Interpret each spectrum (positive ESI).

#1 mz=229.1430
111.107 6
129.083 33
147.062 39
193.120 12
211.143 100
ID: Tentative composition C12H21O4+. This scan alone may not settle the call. Much of the strong signal is not assigned to this ion. Retention time: 482 s.

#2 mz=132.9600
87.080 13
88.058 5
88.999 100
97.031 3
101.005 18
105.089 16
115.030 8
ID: Likely inorganic or metal-containing ion. This scan alone may not settle the call. Retention time: 484 s.

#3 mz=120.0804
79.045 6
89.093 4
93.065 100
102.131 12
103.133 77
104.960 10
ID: The ion is C8H10N+. This scan alone may not settle the call. Much of the strong signal is not assigned to this ion. Retention time: 485 s.

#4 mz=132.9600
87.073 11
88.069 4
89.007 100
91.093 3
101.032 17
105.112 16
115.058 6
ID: Likely inorganic or metal-containing ion. This scan alone may not settle the call. Retention time: 483 s.

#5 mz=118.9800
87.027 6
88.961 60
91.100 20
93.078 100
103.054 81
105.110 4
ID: Likely inorganic or metal-containing ion. This scan alone may not settle the call. Retention time: 482 s.

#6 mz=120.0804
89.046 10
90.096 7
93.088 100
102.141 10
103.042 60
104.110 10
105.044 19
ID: Tentative composition C8H10N+. This scan alone may not settle the call. Much of the strong signal is not assigned to this ion. Retention time: 482 s.

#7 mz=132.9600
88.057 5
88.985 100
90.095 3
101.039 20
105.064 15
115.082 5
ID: Likely inorganic or metal-containing ion. This scan alone may not settle the call. Retention time: 482 s.

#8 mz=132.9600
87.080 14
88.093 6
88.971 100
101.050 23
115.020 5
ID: Likely inorganic or metal-containing ion. This scan alone may not settle the call. Retention time: 485 s.

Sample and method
Species: Homo sapiens
Instrument: LTQ Orbitrap Velos (Thermo Scientific)
Preparation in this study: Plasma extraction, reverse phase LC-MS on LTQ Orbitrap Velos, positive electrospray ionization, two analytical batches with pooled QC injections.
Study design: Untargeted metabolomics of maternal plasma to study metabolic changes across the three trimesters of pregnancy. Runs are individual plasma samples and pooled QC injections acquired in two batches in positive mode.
Run details: material: maternal plasma
Dataset: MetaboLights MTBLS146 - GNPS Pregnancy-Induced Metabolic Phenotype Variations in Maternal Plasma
